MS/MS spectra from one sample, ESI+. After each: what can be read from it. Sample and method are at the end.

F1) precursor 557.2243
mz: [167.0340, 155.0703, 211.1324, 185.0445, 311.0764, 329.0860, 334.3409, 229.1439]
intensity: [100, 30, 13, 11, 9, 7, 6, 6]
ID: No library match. Formula candidates: C26H37O13+ (82% of fragment height). Top candidate: [M+H]+ of C26H36O13. Under C26H37O13+: main product ions: 329.0860 C14H17O9+, 311.0764 C14H15O8+, 229.1439 C12H21O4+, 211.1324 C12H19O3+, 185.0445 C8H9O5+, 167.0340 C8H7O4+, 155.0703 C8H11O3+. Retention time: 397 s.

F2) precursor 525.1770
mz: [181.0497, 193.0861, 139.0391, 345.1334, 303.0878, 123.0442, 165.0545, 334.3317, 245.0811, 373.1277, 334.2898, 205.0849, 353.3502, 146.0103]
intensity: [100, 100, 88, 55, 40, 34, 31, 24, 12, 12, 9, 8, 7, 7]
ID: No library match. Formula candidates: C28H29O10+ (78% of fragment height). Small ions: 139.0391 C7H7O3+, 123.0442 C7H7O2+. Retention time: 421 s.

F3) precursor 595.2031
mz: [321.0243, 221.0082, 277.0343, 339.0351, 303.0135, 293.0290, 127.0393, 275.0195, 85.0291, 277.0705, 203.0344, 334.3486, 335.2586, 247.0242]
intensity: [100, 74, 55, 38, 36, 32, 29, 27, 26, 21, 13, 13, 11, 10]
ion: ["C14H9O9+", null, "C13H9O7+", "C14H11O10+", null, "C13H9O8+", null, "C13H7O7+", "C4H5O2+", "C14H13O6+", "C11H7O4+", null, null, "C12H7O6+"]
ID: Tentative composition C28H35O14+. Confidence 0.63. Retention time: 435 s.

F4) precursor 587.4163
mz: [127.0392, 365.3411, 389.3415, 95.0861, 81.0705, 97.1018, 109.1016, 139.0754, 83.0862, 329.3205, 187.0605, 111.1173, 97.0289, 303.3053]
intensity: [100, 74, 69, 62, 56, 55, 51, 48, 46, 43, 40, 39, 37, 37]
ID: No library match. No formula scored well. Small ions: 111.1173 C8H15+, 109.1016 C8H13+, 97.1018 C7H13+, 97.0289 C5H5O2+, 95.0861 C7H11+, 83.0862 C6H11+, 81.0705 C6H9+. Retention time: 447 s.

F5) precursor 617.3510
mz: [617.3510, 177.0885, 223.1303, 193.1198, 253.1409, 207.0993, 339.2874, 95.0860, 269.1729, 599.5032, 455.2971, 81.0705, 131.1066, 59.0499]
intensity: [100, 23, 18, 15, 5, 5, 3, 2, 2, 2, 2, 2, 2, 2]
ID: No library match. No formula scored well. Small ions: 95.0860 C7H11+, 81.0705 C6H9+, 59.0499 C3H7O+. Retention time: 449 s.

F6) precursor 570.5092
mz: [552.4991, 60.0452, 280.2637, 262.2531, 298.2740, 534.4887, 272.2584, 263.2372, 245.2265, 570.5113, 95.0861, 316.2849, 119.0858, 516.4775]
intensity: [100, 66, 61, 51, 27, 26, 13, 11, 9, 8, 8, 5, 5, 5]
ion: ["C34H66NO4+ (H2O lost)", "C2H6NO+", "C18H34NO+", "C18H32N+", "C18H36NO2+", "C34H64NO3+ (2 H2O lost)", "C16H34NO2+", "C18H31O+", "C18H29+", "C34H68NO5+ precursor", "C7H11+", "C18H38NO3+", "C9H11+", "C34H62NO2+ (3 H2O lost)"]
ID: Likely formula C34H67NO5 ([M+H]+, ion C34H68NO5+). Confidence 1.00. Retention time: 461 s.

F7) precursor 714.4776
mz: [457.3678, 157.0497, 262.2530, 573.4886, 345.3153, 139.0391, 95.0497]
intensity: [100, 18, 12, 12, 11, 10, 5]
ion: ["C30H49O3+", "C7H9O4+", "C18H32N+", "C37H65O4+ (CH3NO7 lost)", "C24H41O+", "C7H7O3+", "C6H7O+"]
ID: Likely formula C38H64O11 ([M+NH4]+, ion C38H68NO11+). Confidence 0.83. Retention time: 471 s.

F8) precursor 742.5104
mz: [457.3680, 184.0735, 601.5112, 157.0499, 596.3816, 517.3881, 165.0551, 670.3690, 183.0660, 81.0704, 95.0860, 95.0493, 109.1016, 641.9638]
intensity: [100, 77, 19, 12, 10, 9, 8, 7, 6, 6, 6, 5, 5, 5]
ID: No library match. No formula scored well. Small ions: 109.1016 C8H13+, 95.0860 C7H11+, 95.0493 C6H7O+, 81.0704 C6H9+. Retention time: 473 s.

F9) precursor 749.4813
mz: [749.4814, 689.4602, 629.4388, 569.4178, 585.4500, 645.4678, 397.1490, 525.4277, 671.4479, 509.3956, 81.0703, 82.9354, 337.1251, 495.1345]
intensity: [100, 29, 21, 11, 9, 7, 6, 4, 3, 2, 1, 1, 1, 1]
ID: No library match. Formula candidates: C35H74O14P+ (83% of fragment height). Mass differences fit C2H4O2 to 689.4602, C6H12O6 to 569.4178. Retention time: 473 s.

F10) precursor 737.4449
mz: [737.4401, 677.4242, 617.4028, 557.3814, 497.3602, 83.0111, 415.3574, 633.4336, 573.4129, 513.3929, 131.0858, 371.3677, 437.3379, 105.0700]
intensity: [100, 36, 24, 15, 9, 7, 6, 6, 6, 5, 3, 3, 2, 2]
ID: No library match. Formula candidates: C38H66NaO12+ (100% of fragment height). Mass differences fit C2H4O2 to 677.4242, C6H12O6 to 557.3814. Small ions: 131.0858 C10H11+, 105.0700 C8H9+. Retention time: 486 s.

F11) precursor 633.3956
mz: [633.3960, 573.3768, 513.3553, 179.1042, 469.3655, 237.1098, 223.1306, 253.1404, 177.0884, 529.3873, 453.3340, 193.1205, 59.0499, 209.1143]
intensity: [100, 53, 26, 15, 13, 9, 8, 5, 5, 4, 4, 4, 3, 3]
ion: ["C34H58NaO9+ precursor", "C32H54NaO7+ (C2H4O2 lost)", null, "C9H16NaO2+", "C29H50NaO3+ (C5H8O6 lost)", "C11H18NaO4+", "C11H20NaO3+", "C12H22NaO4+", "C9H14NaO2+", null, "C28H46NaO3+ (C6H12O6 lost)", "C10H18NaO2+", "C3H7O+", "C10H18NaO3+"]
ID: Tentative composition C34H58NaO9+. Confidence 0.60. Retention time: 487 s.

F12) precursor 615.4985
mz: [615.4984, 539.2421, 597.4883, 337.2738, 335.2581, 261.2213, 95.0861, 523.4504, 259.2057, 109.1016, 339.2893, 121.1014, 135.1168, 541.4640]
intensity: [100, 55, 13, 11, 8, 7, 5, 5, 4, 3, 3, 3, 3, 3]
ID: Composition C39H67O5+; not identified further. Retention time: 491 s.

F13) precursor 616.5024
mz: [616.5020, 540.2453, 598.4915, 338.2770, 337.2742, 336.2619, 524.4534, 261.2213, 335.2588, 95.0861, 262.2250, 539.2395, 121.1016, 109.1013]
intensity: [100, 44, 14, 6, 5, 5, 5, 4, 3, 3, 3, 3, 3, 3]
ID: Composition C39H67O5+; not identified further. What was isolated is the M+1 isotope of that ion. Retention time: 491 s.

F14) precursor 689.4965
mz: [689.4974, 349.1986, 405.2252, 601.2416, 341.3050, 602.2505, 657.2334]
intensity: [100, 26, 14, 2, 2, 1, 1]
ion: ["C39H70NaO8+ precursor", "C18H30NaO5+", "C21H34NaO6+", null, "C21H41O3+", null, null]
ID: [M+Na]+ of C39H70O8; a weak lead is CCCCCC(O)C=CC1C(O)CC(O)C1CC=CCC(=O)OC(CO)COC(=O)CCCCCCCCCCCCCCC(C)C or something close to it. Class: Fatty Acyls. Confidence 0.51. Retention time: 492 s.
Ranked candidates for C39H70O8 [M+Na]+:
  7% CCCCCCCCCCCCCCCCCC(=O)OCC(O)COC(=O)CC=CCC1C(O)CC(O)C1C=CC(O)CCCCC
  7% CCCCCC(O)C=CC1C(O)CC(O)C1CC=CCC(=O)OCC(O)COC(=O)CCCCCCCCCCCCCCC(C)C
  3% CCCCCCCCCCCCCCCCCC(=O)OCC(CO)OC(=O)CC=CCC1C(O)CC(O)C1C=CC(O)CCCCC
  3% CCCCCC(O)C=CC1C(O)CC(O)C1CC=CCC(=O)OC(CO)COC(=O)CCCCCCCCCCCCCCC(C)C
  80% none of these

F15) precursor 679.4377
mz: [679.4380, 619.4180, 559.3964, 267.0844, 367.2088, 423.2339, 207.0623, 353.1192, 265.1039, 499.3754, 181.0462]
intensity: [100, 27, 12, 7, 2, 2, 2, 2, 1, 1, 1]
ion: ["C36H64NaO10+ precursor", "C34H60NaO8+ (C2H4O2 lost)", "C32H56NaO6+ (C4H8O4 lost)", "C11H16NaO6+", "C18H32NaO6+", "C21H36NaO7+", "C9H12NaO4+", null, "C12H18NaO5+", "C30H52NaO4+ (C6H12O6 lost)", null]
ID: Tentative composition C36H64NaO10+. Confidence 0.51. Retention time: 492 s.

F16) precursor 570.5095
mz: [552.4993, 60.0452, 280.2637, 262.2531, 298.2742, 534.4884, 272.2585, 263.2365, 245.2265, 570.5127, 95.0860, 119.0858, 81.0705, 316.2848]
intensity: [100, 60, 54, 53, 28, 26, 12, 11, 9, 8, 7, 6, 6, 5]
ion: ["C34H66NO4+ (H2O lost)", "C2H6NO+", "C18H34NO+", "C18H32N+", "C18H36NO2+", "C34H64NO3+ (2 H2O lost)", "C16H34NO2+", "C18H31O+", "C18H29+", "C34H68NO5+ precursor", "C7H11+", "C9H11+", "C6H9+", "C18H38NO3+"]
ID: Likely formula C34H67NO5 ([M+H]+, ion C34H68NO5+). Confidence 1.00. Retention time: 503 s.

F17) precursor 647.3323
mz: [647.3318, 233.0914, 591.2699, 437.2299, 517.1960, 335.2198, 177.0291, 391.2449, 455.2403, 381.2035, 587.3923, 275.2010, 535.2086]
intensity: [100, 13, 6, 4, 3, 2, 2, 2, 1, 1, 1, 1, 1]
ion: ["C33H53NaO9P+ precursor", "C8H19NaO4P+", "C29H45NaO9P+ (C4H8 lost)", null, "C25H35NaO8P+ (C8H18O lost)", "C18H32NaO4+", "C4H11NaO4P+", "C21H36NaO5+", null, null, null, "C18H27O2+", "C25H37NaO9P+ (C8H16 lost)"]
ID: Tentative composition C33H53NaO9P+. This ion alone may not settle the call. Confidence 0.67. Retention time: 503 s.

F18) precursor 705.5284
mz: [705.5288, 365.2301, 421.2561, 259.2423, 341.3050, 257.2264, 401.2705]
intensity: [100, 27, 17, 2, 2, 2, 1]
ion: ["C40H74NaO8+ precursor", "C19H34NaO5+", "C22H38NaO6+", "C19H31+", "C21H41O3+", "C19H29+", null]
ID: Tentative composition C40H74NaO8+. Confidence 0.51. Retention time: 505 s.

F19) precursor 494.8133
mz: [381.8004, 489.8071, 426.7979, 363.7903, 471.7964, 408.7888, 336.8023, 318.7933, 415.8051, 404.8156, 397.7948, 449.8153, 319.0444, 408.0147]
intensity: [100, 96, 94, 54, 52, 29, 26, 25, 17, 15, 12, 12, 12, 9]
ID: Reads as inorganic or metal-containing ion. Confidence 0.80. Retention time: 508 s.

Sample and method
Organism or sample type: Carpinus betulus
MS platform: Orbitrap Fusion
Run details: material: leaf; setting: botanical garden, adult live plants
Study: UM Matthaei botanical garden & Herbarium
